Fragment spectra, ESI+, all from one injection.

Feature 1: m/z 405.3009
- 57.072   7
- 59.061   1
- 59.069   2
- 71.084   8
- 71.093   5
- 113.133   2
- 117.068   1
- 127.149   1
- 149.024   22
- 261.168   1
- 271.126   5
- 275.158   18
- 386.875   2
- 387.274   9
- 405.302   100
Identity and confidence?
Composition C25H41O4+; not identified further. A better scan would help confirm this. Eluted at 4.4 min.

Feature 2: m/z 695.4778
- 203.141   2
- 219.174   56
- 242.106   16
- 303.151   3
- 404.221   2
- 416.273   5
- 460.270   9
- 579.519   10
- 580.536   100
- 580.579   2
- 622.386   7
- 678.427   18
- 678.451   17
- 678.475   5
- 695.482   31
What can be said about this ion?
Best ion formula, uncertain: C40H63N4O6+. Eluted at 4.0 min.

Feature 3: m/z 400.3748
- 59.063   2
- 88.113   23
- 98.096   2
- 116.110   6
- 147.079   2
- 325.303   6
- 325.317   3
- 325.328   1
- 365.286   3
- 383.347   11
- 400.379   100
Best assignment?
Neutral losses: NH3 to 383.347. By mass alone: 98.096 C6H12N+, 88.113 C5H14N+. Eluted at 4.4 min.

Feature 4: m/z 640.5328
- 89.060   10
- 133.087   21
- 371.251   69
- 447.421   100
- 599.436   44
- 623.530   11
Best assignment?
Best ion formula, uncertain: C34H74NO9+. A better scan would help confirm this. Eluted at 4.3 min.

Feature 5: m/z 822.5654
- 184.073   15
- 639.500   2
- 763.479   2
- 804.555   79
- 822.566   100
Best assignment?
Likely the lipid PC 38:6;O (C46H80NO9P, [M+H]+). Confidence 0.83. Eluted at 4.4 min.
Peak formulas, by exact mass: 184.073 = C5H15NO4P+; 804.555 = C46H79NO8P+; 822.566 = C46H81NO9P+ (precursor)

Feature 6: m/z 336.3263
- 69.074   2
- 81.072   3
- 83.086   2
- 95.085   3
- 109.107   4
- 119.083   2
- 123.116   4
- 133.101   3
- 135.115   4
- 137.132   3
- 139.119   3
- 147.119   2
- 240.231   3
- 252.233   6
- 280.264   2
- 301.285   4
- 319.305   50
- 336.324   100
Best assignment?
Composition C22H42NO+; not identified further. A better scan would help confirm this. Eluted at 3.8 min.

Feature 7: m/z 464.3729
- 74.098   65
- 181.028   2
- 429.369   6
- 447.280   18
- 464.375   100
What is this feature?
Best ion formula, uncertain: C28H50NO4+. A better scan would help confirm this. Eluted at 3.8 min.

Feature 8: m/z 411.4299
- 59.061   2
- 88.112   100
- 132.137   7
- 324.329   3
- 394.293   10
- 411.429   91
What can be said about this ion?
Best ion formula, uncertain: C26H55N2O+. A better scan would help confirm this. Confidence 0.74. Eluted at 4.4 min.
Candidates for C26H55N2O [M]+, with the chance of each: dimethyl-[3-(octadecanoylamino)propyl]-propylazanium, CCCCCCCCCCCCCCCCCC(=O)NCCC[N+](C)(C)CCC: 23%; diethyl-methyl-[3-(octadecanoylamino)propyl]azanium, CCCCCCCCCCCCCCCCCC(=O)NCCC[N+](C)(CC)CC: 10%; CCCCCCCCCCCCCCCCCC(=O)NC(CC)[N+](C)(C)CCC (in silico): 3%; none of these: 64%
Peak formulas, by exact mass: 88.112 = C5H14N+; 411.429 = C26H55N2O+ (precursor)

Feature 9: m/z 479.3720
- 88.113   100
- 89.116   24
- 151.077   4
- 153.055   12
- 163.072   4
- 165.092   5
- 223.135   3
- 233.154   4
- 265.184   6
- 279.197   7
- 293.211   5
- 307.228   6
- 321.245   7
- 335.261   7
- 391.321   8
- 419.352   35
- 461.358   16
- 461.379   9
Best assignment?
Neutral losses: C2H4O2 to 419.352. By mass alone: 88.113 C5H14N+. Eluted at 4.1 min.

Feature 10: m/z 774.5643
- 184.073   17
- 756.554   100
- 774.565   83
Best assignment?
Likely the lipid PC 34:2;O (C42H80NO9P, [M+H]+). Confidence 0.80. Eluted at 4.4 min.
Peak formulas, by exact mass: 184.073 = C5H15NO4P+; 756.554 = C42H79NO8P+; 774.565 = C42H81NO9P+ (precursor)

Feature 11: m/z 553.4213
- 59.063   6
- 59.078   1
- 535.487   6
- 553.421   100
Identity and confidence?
Best ion formula, uncertain: C31H57N2O6+. Another ion of the same compound would help confirm this. Eluted at 3.8 min.

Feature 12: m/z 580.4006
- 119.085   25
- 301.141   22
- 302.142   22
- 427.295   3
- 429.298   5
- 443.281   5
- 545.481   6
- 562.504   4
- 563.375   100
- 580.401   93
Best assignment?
Neutral losses: NH3 to 563.375. By mass alone: 119.085 C9H11+. Eluted at 3.9 min.

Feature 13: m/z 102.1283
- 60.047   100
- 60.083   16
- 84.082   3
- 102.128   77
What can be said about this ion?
Best ion formula, uncertain: C6H16N+. Eluted at 3.8 min.

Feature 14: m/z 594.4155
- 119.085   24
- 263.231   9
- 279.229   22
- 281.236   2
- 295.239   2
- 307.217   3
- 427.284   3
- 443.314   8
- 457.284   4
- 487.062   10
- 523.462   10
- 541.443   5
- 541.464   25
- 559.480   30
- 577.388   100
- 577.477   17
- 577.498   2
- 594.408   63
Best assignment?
Neutral losses: NH3 to 577.388. By mass alone: 119.085 C9H11+. Eluted at 4.4 min.

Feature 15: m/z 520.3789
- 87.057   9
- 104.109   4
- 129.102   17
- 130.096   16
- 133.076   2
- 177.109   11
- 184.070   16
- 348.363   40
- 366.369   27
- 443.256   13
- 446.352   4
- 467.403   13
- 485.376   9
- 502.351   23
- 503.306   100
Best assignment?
Best ion formula, uncertain: C27H55NO6P+. A better scan would help confirm this. Eluted at 3.9 min.

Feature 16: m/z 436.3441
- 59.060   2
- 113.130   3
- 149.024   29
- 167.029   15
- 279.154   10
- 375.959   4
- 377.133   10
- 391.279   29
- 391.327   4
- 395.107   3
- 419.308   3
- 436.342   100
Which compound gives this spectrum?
Best ion formula, uncertain: C26H46NO4+. A better scan would help confirm this. Eluted at 3.8 min.

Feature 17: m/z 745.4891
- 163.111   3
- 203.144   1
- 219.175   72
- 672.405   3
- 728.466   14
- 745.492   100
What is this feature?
Tentatively CC(C)(C)c1cc(Cn2c(=O)n(Cc3cc(C(C)(C)C)c(O)c(C(C)(C)C)c3)c(=O)n(Cc3cc(C(C)(C)C)c(O)c(C(C)(C)C)c3)c2=O)ccc1O (C44H61N3O6, [M+NH4]+). Likely class: Benzene and substituted derivatives. Confidence 0.67. Eluted at 4.2 min.
Candidates for C44H61N3O6 [M+NH4]+, with the chance of each: CC(C)(C)c1cc(Cn2c(=O)n(Cc3cc(C(C)(C)C)c(O)c(C(C)(C)C)c3)c(=O)n(Cc3cc(C(C)(C)C)c(O)c(C(C)(C)C)c3)c2=O)ccc1O: 67%; none of these: 33%
Peak formulas, by exact mass: 163.111 = C11H15O+; 219.175 = C15H23O+; 728.466 = C44H62N3O6+; 745.492 = C44H65N4O6+ (precursor)

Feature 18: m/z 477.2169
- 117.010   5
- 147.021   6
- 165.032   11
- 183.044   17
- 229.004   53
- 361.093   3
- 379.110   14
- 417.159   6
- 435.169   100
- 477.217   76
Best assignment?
Best ion formula, uncertain: C22H39O7P2+. Likely class: Benzene and substituted derivatives. Confidence 0.74. Eluted at 4.0 min.
Peak formulas, by exact mass: 147.021 = C5H8O3P+; 183.044 = C12H7O2+; 417.159 = C19H31O6P2+; 435.169 = C19H33O7P2+; 477.217 = C22H39O7P2+ (precursor)

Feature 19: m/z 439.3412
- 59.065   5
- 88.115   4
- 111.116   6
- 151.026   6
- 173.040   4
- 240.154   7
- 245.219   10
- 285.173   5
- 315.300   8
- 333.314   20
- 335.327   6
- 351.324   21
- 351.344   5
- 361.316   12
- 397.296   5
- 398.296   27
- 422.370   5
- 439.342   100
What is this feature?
Best ion formula, uncertain: C26H47O5+. A better scan would help confirm this. Eluted at 4.0 min.

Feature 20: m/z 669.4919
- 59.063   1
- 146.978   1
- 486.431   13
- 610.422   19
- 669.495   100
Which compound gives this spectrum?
A weak lead: SM 30:1;O2, C35H71N2O6P, [M+Na]+. Confidence 0.54. Eluted at 4.3 min.
Peak formulas, by exact mass: 610.422 = C32H62NNaO6P+; 669.495 = C35H71N2NaO6P+ (precursor)

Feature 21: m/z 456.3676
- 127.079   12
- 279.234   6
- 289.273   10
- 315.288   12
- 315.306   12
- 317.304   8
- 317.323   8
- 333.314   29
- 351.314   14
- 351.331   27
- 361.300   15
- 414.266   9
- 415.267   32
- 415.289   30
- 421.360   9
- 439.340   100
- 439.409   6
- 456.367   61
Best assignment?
Likely formula C26H46O5 ([M+NH4]+, ion C26H50NO5+). A better scan would help confirm this. Confidence 0.91. Eluted at 4.0 min.
Candidates for C26H46O5 [M+NH4]+, with the chance of each: CCCCCCCCCCCCCCCCCC=C1CC(CO)(COC(C)=O)OC1=O: 41%; none of these: 59%
Peak formulas, by exact mass: 289.273 = C17H37O3+; 315.288 = C19H39O3+; 315.306 = C23H39+; 317.304 = C19H41O3+; 333.314 = C23H41O+; 361.300 = C23H39NO2+•; 439.340 = C26H47O5+; 456.367 = C26H50NO5+ (precursor)

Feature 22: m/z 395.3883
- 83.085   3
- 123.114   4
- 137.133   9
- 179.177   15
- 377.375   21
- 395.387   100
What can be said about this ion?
Likely the lipid FA 26:1 (C26H50O2, [M+H]+). Confidence 0.78. Eluted at 3.8 min.
Peak formulas, by exact mass: 83.085 = C6H11+; 137.133 = C10H17+; 377.375 = C26H49O+; 395.387 = C26H51O2+ (precursor)

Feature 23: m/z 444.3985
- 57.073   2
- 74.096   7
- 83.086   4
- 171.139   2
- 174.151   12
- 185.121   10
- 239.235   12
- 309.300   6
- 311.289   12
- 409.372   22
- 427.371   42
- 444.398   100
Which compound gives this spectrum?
Neutral losses: NH3 to 427.371. By mass alone: 83.086 C6H11+, 74.096 C4H12N+. Eluted at 4.3 min.

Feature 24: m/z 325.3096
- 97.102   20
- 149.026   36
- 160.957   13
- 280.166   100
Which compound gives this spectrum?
Best ion formula, uncertain: C21H41O2+. A better scan would help confirm this. Eluted at 4.0 min.

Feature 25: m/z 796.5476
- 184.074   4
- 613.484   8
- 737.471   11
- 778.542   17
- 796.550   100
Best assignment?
Best ion formula, uncertain: C44H79NO9P+. Confidence 0.58. Eluted at 4.3 min.
Peak formulas, by exact mass: 184.074 = C5H15NO4P+; 737.471 = C41H70O9P+; 778.542 = C44H77NO8P+; 796.550 = C44H79NO9P+ (precursor)

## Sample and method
Run type: pooled QC
Project: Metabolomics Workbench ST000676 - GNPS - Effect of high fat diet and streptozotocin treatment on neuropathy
